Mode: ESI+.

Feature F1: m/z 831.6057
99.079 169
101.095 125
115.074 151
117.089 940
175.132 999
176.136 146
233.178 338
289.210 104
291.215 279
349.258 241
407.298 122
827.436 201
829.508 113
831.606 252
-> Tentative composition C42H87O15+. This scan alone may not settle the call. Retention 6.3 min.

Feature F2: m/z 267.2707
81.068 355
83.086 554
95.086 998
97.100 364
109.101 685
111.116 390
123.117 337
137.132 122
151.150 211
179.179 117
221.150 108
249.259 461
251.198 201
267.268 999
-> Neutral losses: H2O to 249.259. Fragments with one fitting formula: 123.117 C9H15+. No confident formula. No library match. Retention 6.2 min.

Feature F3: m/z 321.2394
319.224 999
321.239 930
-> Tentative composition C18H34NaO3+. This ion alone may not settle the call. Retention 6.3 min.

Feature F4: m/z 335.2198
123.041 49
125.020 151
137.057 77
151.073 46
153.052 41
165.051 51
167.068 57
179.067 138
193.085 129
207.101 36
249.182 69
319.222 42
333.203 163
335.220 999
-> Tentative composition C18H32NaO4+. Estimated probability 0.72. Retention 6.5 min.

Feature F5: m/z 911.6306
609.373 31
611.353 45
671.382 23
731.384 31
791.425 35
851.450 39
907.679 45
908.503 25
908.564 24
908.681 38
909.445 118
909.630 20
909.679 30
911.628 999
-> Tentative composition C45H92NaO16+. This ion alone may not settle the call. Retention 6.5 min.

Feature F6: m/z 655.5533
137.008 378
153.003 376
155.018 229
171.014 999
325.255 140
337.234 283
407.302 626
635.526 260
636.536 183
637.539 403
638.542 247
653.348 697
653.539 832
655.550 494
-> Neutral losses: H2O to 637.539. No confident formula. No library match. Retention 6.4 min.

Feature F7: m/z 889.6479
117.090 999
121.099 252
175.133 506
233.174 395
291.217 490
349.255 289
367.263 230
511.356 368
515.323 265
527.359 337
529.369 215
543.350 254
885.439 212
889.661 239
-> Tentative composition C45H93O16+. This scan alone may not settle the call. Retention 6.5 min.

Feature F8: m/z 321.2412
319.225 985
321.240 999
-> Tentative composition C20H33O3+. This scan alone may not settle the call. Retention 6.4 min.

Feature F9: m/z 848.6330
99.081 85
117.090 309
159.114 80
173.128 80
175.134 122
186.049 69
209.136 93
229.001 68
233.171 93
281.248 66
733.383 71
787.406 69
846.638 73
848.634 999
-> Tentative composition C42H90NO15+. This scan alone may not settle the call. Retention 6.3 min.

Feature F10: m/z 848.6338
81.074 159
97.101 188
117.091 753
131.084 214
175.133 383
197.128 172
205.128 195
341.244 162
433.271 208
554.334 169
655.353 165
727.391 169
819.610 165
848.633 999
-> Tentative composition C42H90NO15+. This scan alone may not settle the call. Retention 6.2 min.

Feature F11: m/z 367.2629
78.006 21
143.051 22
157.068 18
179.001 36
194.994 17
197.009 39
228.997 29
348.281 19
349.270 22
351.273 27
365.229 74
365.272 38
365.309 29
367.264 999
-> No confident formula. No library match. Retention 6.3 min.

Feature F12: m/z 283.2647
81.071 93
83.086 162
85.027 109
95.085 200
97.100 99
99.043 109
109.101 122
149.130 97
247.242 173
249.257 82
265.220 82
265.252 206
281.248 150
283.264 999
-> Neutral losses: 2 H2O to 247.242. Fragments: 265.252 C18H33O+, 95.085 C7H11+. Tentative composition C18H35O2+. Estimated probability 0.85. Retention 6.3 min.

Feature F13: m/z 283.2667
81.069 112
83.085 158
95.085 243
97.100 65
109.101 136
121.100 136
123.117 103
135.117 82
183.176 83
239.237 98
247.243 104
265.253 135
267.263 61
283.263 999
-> Fragments with one fitting formula: 83.085 C6H11+. No confident formula. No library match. Retention 6.5 min.

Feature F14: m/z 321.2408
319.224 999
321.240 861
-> Tentative composition C20H33O3+. This scan alone may not settle the call. Retention 6.3 min.

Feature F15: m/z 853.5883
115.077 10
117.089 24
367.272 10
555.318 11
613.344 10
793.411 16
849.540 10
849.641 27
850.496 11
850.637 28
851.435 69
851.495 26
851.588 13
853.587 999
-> Tentative composition C42H86NaO15+. This ion alone may not settle the call. Retention 6.3 min.

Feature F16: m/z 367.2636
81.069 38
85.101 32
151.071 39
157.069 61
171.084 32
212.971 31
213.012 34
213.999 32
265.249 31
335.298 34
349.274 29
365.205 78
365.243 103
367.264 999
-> Fragments with one fitting formula: 85.101 C6H13+, 81.069 C6H9+. No confident formula. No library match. Retention 6.3 min.

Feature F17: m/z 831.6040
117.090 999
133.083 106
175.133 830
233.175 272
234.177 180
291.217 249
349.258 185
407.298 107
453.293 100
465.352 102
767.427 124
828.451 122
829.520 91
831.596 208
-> Tentatively CC(O)COC(C)COC(C)COC(C)COC(C)COC(C)COC(C)COC(C)COC(C)COC(C)COC(C)COC(C)COC(C)COC(C)CO (C42H86O15, [M+H]+). This scan alone may not settle the call. Estimated probability 0.67. Retention 6.3 min.
Chance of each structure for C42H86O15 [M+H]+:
CC(O)COC(C)COC(C)COC(C)COC(C)COC(C)COC(C)COC(C)COC(C)COC(C)COC(C)COC(C)COC(C)COC(C)CO: 0.67
not listed: 0.33

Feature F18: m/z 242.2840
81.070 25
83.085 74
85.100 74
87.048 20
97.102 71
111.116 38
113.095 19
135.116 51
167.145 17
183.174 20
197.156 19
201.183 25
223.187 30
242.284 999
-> Fragment formulas: 111.116 C8H15+, 97.102 C7H13+, 85.100 C6H13+, 83.085 C6H11+. The ion is C16H36N+. Retention 6.4 min.

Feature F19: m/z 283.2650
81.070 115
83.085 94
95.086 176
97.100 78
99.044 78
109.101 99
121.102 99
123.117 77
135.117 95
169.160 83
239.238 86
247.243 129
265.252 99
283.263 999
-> Neutral losses: 2 H2O to 247.243. Peaks explained: 265.252 C18H33O+, 135.117 C10H15+, 121.102 C9H13+, 109.101 C8H13+, 95.086 C7H11+, 81.070 C6H9+. Likely formula C18H34O2 ([M+H]+, ion C18H35O2+). Likely class: Fatty Acyls. Estimated probability 0.80. Retention 6.5 min.

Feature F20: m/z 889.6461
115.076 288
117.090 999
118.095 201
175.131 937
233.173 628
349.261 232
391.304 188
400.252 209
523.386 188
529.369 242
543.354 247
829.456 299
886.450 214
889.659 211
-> Fragments: 233.173 C12H25O4+, 175.131 C9H19O3+, 117.090 C6H13O2+, 115.076 C6H11O2+. Tentative composition C45H93O16+. Retention 6.5 min.

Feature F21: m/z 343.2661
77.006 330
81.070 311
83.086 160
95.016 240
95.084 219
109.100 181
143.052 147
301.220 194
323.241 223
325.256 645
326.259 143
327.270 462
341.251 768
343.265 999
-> Neutral losses: H2O to 325.256, C3H6 to 301.220. Peaks explained: 325.256 C20H37OS+, 95.016 C2H7O2S+, 81.070 C6H9+, 77.006 C2H5OS+. Tentative composition C20H39O2S+. Estimated probability 0.59. Retention 6.4 min.

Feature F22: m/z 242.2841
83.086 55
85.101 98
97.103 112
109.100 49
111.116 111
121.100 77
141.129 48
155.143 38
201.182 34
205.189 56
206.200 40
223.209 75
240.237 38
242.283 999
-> Fragments: 111.116 C8H15+, 85.101 C6H13+, 83.086 C6H11+. The ion is C16H36N+. Retention 6.4 min.

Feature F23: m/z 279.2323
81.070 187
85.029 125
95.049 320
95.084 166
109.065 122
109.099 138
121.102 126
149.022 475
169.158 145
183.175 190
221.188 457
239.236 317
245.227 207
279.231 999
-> Tentative composition C18H31O2+. This scan alone may not settle the call. Estimated probability 0.87. Retention 6.4 min.

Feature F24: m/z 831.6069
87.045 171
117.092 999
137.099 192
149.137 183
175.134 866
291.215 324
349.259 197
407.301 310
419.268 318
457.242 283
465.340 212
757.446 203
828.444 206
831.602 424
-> Tentative composition C42H87O15+. This scan alone may not settle the call. Retention 6.2 min.

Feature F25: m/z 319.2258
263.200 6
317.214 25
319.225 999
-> Tentative composition C20H31O3+. This scan alone may not settle the call. Retention 6.4 min.

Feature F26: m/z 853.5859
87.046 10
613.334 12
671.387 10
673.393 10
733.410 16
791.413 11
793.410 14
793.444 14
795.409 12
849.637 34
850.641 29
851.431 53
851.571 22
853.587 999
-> Tentative composition C42H86NaO15+. This ion alone may not settle the call. Retention 6.3 min.

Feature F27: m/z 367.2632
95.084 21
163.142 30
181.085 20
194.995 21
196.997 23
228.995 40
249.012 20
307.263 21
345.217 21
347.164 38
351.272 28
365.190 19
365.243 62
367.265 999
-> Tentative composition C25H35O2+. Retention 6.5 min.

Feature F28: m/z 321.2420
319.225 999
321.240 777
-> The ion is C20H33O3+. Retention 6.3 min.

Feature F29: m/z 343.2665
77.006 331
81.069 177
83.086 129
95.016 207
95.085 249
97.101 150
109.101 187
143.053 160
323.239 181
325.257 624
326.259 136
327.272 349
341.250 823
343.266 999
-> Neutral losses: H2O to 325.257. Main product ions: 325.257 C20H37OS+, 95.085 C7H11+, 95.016 C2H7O2S+, 77.006 C2H5OS+. Tentative composition C20H39O2S+. Estimated probability 0.59. Retention 6.3 min.

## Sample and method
Acquired on: maXis
Study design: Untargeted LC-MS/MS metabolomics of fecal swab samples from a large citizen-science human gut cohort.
Run type: blank
Dataset: AmericanGut3K dataset
Keywords: Fecal
